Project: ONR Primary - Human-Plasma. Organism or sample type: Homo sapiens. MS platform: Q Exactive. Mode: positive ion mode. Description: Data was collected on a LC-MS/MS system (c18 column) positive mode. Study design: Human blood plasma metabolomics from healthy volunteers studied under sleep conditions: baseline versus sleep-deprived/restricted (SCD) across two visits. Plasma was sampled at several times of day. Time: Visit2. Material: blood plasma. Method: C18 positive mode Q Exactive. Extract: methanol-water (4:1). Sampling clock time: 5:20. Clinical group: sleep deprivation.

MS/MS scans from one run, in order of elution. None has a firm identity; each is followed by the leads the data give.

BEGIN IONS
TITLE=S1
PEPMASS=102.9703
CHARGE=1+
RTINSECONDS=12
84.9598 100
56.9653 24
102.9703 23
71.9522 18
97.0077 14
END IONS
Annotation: Reads as inorganic or metal-containing ion.

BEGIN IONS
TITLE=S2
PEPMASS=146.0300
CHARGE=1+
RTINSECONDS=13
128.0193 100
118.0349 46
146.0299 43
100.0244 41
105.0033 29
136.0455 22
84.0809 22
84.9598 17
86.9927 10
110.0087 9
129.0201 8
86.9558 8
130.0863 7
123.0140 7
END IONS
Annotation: Probably not a sample metabolite as such: magnesium adduct ion, MgC3H8NO4+.

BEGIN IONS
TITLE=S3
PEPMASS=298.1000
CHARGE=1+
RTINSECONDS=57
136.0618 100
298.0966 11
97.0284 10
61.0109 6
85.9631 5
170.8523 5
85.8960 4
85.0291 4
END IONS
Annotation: Low-mass fragments fit 97.0284 C5H5O2+. No formula scored well. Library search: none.

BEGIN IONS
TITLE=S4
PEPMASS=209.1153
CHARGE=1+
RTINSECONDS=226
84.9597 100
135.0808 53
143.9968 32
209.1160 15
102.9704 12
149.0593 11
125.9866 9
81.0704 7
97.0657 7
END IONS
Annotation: Low-mass fragments fit 135.0808 C9H11O+, 81.0704 C6H9+. No formula scored well. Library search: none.

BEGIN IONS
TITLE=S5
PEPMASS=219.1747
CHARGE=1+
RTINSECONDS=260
219.1743 100 C15H23O+ (precursor)
203.1425 24 C14H19O+
86.9040 2
END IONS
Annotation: Tentative composition C15H23O+. This ion alone may not settle the call.

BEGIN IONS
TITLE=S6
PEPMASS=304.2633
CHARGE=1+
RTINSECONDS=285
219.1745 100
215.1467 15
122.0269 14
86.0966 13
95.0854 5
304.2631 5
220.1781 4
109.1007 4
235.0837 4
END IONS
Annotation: Formula candidates: C20H34NO+ (score 0.65, explains 43%). Top candidate: [M+H]+ of C20H33NO. Assuming C20H34NO+: assigned ions: 219.1745 C15H23O+, 109.1007 C8H13+, 95.0854 C7H11+, 86.0966 C5H12N+. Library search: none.

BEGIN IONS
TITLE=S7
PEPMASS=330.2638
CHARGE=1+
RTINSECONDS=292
85.0285 100 C4H5O2+
330.2625 26 C18H36NO4+ (precursor)
285.1851 17
113.0596 17 C6H9O2+
297.6927 5
228.9803 5
109.0060 5
160.0060 4
END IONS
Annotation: C18H36NO4+; most likely C18H36NO4 as [M]+. No structure assigned. Class: Fatty Acyls.
Ranked candidates for C18H36NO4 [M]+: CCCCCCCCC(=O)OC(CC(=O)OCC)C[N+](C)(C)C (in silico) 0.14; other 0.86

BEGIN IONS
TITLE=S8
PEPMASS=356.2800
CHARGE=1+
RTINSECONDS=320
85.0285 100 C4H5O2+
356.2785 39 C20H38NO4+ (precursor)
60.0812 7 C3H10N+
90.9769 4
196.8077 4
END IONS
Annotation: Tentatively the lipid CAR 13:1 (C20H38NO4, [M]+).
